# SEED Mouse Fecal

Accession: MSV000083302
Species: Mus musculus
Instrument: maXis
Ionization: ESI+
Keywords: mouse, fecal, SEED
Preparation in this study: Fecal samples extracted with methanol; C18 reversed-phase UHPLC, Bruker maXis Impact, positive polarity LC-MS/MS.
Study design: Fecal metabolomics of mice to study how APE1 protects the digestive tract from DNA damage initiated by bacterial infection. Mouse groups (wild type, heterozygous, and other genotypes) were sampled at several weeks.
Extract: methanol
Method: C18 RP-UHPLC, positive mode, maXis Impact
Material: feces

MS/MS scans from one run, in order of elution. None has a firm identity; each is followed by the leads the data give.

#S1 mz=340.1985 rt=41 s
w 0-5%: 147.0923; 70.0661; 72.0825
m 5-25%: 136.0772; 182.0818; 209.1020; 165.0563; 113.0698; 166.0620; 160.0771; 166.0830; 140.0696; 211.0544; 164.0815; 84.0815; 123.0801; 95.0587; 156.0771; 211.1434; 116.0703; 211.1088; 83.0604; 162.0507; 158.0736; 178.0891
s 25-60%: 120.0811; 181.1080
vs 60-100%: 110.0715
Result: Low-mass fragments fit 156.0771 C6H10N3O2+, 136.0772 C8H10NO+, 120.0811 C8H10N+, 116.0703 C5H10NO2+, 110.0715 C5H8N3+, 84.0815 C5H10N+, 83.0604 C4H7N2+. No confident formula. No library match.

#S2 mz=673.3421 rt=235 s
w 0-5%: 116.0725; 302.1547 [C21H20NO+]; 229.1201; 200.1402 [C9H18N3O2+]; 420.2290; 499.2593; 159.0904 [C8H12N2Na+]; 136.0780; 313.1774; 293.2115; 201.1260 [C12H18NaO+]; 341.1847; 385.2213
m 5-25%: 511.2870 [C25H44NaO9+]; 553.2988; 554.3042 [C25H45N3NaO9+]; 86.0969 [C5H12N+]; 120.0814 [C8H10N+]; 203.0863 [C16H11+]; 431.1916; 215.1408; 637.3187; 512.2888; 263.1389; 443.2858; 301.1556 [C17H21N2O3+]; 229.1538 [C9H22N2NaO3+]
vs 60-100%: 673.3405 [C32H50N4NaO10+ (precursor)]
Result: Ion C32H50N4NaO10+, likely [M+Na]+ of C32H50N4O10; structure open. This ion alone may not settle the call. Confidence 0.83.

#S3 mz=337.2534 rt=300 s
m 5-25%: 159.1177 [C12H15+]; 337.2525 [C24H33O+ (precursor)]; 335.2348; 157.1016 [C12H13+]; 317.2281; 223.1495 [C17H19+]; 210.1377; 143.0854 [C11H11+]; 263.1808 [C20H23+]; 211.1489 [C16H19+]; 155.0857 [C12H11+]; 179.0849; 194.1105 [C15H14+•]; 167.0853 [C13H11+]; 173.1313; 199.1481 [C15H19+]; 207.1175 [C16H15+]; 225.1650 [C17H21+]; 169.1017 [C13H13+]; 237.1629; 171.1188; 235.1487 [C18H19+]; 147.1173 [C11H15+]; 145.1017 [C11H13+]; 318.2306
s 25-60%: 227.1434 [C16H19O+]; 183.1167 [C14H15+]
vs 60-100%: 209.1329 [C16H17+]
Result: Best ion formula, uncertain: C24H33O+. Possibly formed in the source. Confidence 0.59.

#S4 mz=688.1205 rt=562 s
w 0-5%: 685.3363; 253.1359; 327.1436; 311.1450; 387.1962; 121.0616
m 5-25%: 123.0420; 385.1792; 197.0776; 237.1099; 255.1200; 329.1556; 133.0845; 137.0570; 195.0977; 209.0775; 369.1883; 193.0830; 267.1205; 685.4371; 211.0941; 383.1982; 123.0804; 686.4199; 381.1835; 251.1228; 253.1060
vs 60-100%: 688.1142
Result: No confident formula. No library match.

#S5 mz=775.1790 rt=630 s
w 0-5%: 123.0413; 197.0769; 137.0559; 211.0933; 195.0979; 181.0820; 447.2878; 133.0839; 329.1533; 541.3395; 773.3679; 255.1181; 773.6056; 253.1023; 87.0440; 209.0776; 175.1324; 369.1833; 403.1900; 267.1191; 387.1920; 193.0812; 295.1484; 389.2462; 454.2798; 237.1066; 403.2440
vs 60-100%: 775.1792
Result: Low-mass fragments fit 87.0440 C4H7O2+. No confident formula. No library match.
